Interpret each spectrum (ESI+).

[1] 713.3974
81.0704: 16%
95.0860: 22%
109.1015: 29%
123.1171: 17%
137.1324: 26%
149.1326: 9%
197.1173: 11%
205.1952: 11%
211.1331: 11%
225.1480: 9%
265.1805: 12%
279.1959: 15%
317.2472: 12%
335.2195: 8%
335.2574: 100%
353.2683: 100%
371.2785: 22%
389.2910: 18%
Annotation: Losses from the precursor: C12H20O10 to 389.2910. Small ions: 149.1326 C11H17+, 137.1324 C10H17+, 123.1171 C9H15+, 109.1015 C8H13+, 95.0860 C7H11+, 81.0704 C6H9+. Tentative formulas, best first: C33H61O16+ 0.33. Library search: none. It comes off at 298 s.

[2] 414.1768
81.0343: 10% (C5H5O+)
85.0290: 8% (C4H5O2+)
91.0547: 37% (C7H7+)
97.0289: 5% (C5H5O2+)
99.0447: 10% (C5H7O2+)
109.0286: 62% (C6H5O2+)
127.0390: 73% (C6H7O3+)
145.0495: 100% (C6H9O4+)
151.0756: 5% (C9H11O2+)
187.0606: 8% (C8H11O5+)
199.0761: 9% (C13H11O2+)
217.0712: 5% (C9H13O6+)
253.0710: 15% (C12H13O6+)
271.0813: 61% (C12H15O7+)
343.0844: 4%
379.1708: 4%
Annotation: Best ion formula, uncertain: C19H28NO9+. Estimated probability 0.68. It comes off at 302 s.
Chance of each structure for C19H24O9 [M+NH4]+: O=C1CC2OC1C(OC1OC(CO)C(O)C(O)C1O)C2OCc1ccccc1 (0.10); CC(=O)OCC1OC(OCc2ccccc2)C(O)C(OC(C)=O)C1OC(C)=O (0.05); O=C1CC2OC1C(OCc1ccccc1)C2OC1OC(CO)C(O)C(O)C1O (0.03); something else (0.82)

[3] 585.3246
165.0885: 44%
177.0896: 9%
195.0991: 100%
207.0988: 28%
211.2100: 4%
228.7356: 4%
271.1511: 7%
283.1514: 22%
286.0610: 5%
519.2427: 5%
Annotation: Tentative formulas, best first: C28H50NaO11+ 0.44. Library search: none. It comes off at 301 s.

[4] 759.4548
81.0703: 35% (C6H9+)
85.0291: 15% (C4H5O2+)
99.0809: 100% (C6H11O+)
109.1016: 15% (C8H13+)
121.1015: 12% (C9H13+)
127.1120: 73% (C8H15O+)
145.0496: 15% (C6H9O4+)
154.8024: 7%
240.9065: 8%
253.1948: 52% (C19H25+)
255.2099: 36% (C19H27+)
271.2062: 26% (C19H27O+)
273.2212: 8% (C19H29O+)
363.3042: 17% (C27H39+)
433.2570: 39% (C25H37O6+)
569.4327: 8%
583.3983: 8% (C36H55O6+)
642.6901: 7%
Annotation: Best ion formula, uncertain: C39H67O14+. Estimated probability 0.51. It comes off at 298 s.
Chance of each structure for C39H66O14 [M+H]+: Anemarrhenasaponin I, CC(C)CCC1(O)OC2C(O)C3C4CCC5CC(OC6OC(CO)C(O)C(O)C6OC6OC(CO)C(O)C(O)C6O)CCC5(C)C4CCC3(C)C2C1C (0.16); CC(CCC1(O)OC2CC3C4CCC5CC(OC6OC(CO)C(O)C(O)C6O)CCC5(C)C4CCC3(C)C2C1C)COC1OC(CO)C(O)C(O)C1O (0.04); something else (0.80)

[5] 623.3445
265.1584: 5% (C19H21O+)
283.1698: 6% (C19H23O2+)
295.2052: 10% (C21H27O+)
301.1804: 5% (C19H25O3+)
313.2165: 16% (C21H29O2+)
315.0860: 100% (C17H15O6+)
407.2575: 10%
425.2678: 5% (C27H37O4+)
443.2792: 39% (C27H39O5+)
447.2377: 4% (C25H35O7+)
461.2906: 4% (C27H41O6+)
477.1386: 26%
587.3220: 15% (C33H47O9+ (loss of 2 H2O))
605.3292: 5%
623.3356: 13%
Annotation: Best ion formula, uncertain: C33H51O11+. Estimated probability 0.59. It comes off at 297 s.

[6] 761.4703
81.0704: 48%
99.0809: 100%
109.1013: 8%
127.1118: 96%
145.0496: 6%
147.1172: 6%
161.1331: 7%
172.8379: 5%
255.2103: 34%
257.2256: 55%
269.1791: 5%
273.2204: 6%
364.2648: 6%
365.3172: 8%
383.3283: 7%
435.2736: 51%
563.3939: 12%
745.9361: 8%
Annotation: Small ions: 161.1331 C12H17+, 147.1172 C11H15+, 127.1118 C8H15O+, 109.1013 C8H13+, 99.0809 C6H11O+, 81.0704 C6H9+. No formula scored well. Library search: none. It comes off at 300 s.

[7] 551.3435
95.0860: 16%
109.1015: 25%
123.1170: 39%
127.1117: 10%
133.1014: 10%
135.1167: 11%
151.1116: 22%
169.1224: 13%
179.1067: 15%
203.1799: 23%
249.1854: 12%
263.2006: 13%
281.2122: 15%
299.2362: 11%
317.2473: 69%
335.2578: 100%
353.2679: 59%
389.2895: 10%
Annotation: Small ions: 135.1167 C10H15+, 133.1014 C10H13+, 123.1170 C9H15+, 109.1015 C8H13+, 95.0860 C7H11+. Tentative formulas, best first: C28H47N4O7+ 0.15. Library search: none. It comes off at 304 s.

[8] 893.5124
81.0704: 43% (C6H9+)
85.0290: 12% (C4H5O2+)
97.0288: 7% (C5H5O2+)
99.0808: 81% (C6H11O+)
109.1017: 10% (C8H13+)
127.0392: 7% (C6H7O3+)
127.1119: 100% (C8H15O+)
133.0497: 18% (C5H9O4+)
145.0494: 11% (C6H9O4+)
255.2103: 33% (C19H27+)
257.2258: 30% (C19H29+)
273.2237: 13%
285.2580: 12% (C21H33+)
295.1014: 7% (C11H19O9+)
405.8015: 6%
567.2346: 7%
567.3145: 30% (C30H47O10+)
683.7857: 6%
Annotation: Best ion formula, uncertain: C44H77O18+. Estimated probability 0.51. It comes off at 298 s.
Chance of each structure for C44H76O18 [M+H]+: CC(CO)CCC(O)C(C)C1C(OC2OCC(O)C(O)C2O)CC2C3CCC4CC(OC5OC(CO)C(OC6OC(CO)C(O)C(O)C6O)C(O)C5O)CCC4(C)C3CCC21C (0.13); something else (0.87)

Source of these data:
Source: Beaucarnea recurvata
Instrument: Orbitrap Fusion
Setting: botanical garden, adult live plants
Material: leaf
Title: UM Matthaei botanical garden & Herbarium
